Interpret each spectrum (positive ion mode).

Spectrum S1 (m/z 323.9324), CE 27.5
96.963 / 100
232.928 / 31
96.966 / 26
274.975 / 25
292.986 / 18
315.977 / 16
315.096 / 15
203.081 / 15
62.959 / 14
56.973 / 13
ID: Reads as inorganic or metal-containing ion. Elutes at 2048 s.

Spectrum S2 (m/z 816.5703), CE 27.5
135.117 / 100 <C10H15+>
133.086 / 61 <C6H13O3+>
89.060 / 57 <C4H9O2+>
96.963 / 27
121.102 / 22 <C9H13+>
177.113 / 17 <C8H17O4+>
191.180 / 17 <C14H23+>
149.118 / 16 <C7H17O3+>
149.133 / 14 <C11H17+>
93.071 / 13 <C7H9+>
83.086 / 12 <C6H11+>
107.086 / 12 <C8H11+>
69.071 / 8 <C5H9+>
87.045 / 7 <C4H7O2+>
651.507 / 7 <C35H71O10+>
801.080 / 6
367.662 / 6
426.488 / 6
365.743 / 6
426.388 / 6
671.308 / 6
99.015 / 5
233.278 / 5
79.993 / 5
ID: Ion formula probably C40H82NO15+. The call may need more than this one scan. Elutes at 2048 s.
Chance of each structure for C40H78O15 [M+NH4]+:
  CCCCCCCC(=O)OCCOCCOCCOCCOCCOCCOCCOCCOCCOCCOCCOCCOC(=O)CCCCCCC: 0.31
  CCCCCCCCCC(=O)OCCOCCOCCOCCOCCOCCOCCOCCOCCOCCOCCOCCOC(=O)CCCCC: 0.08
  CCCCC(CC)C(=O)OCCOCCOCCOCCOCCOCCOCCOCCOCCOCCOCCOCCOC(=O)C(CC)CCCC: 0.08
  CCCCCCCC(=O)OCCOCCOCCOCCOCCOCCOCCOCCOCCOCCOCCOCCOC(=O)C(CC)CCCC: 0.06
  something else: 0.47

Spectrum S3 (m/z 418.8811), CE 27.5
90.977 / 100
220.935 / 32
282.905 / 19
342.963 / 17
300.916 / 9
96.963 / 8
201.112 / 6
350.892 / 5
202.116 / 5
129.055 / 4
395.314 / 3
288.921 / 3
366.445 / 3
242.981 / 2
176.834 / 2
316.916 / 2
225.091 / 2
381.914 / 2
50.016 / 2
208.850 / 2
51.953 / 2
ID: Reads as inorganic or metal-containing ion. Elutes at 2049 s.

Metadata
Organism: Homo sapiens
Instrument: Thermo Q Exactive Orbitrap
Preparation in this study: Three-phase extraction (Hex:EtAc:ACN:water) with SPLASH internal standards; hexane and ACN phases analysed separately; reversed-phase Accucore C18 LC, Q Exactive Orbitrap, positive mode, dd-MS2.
Clinical group: healthy
Extract: acetonitrile phase (polar lipids)
Material: adipose tissue
Run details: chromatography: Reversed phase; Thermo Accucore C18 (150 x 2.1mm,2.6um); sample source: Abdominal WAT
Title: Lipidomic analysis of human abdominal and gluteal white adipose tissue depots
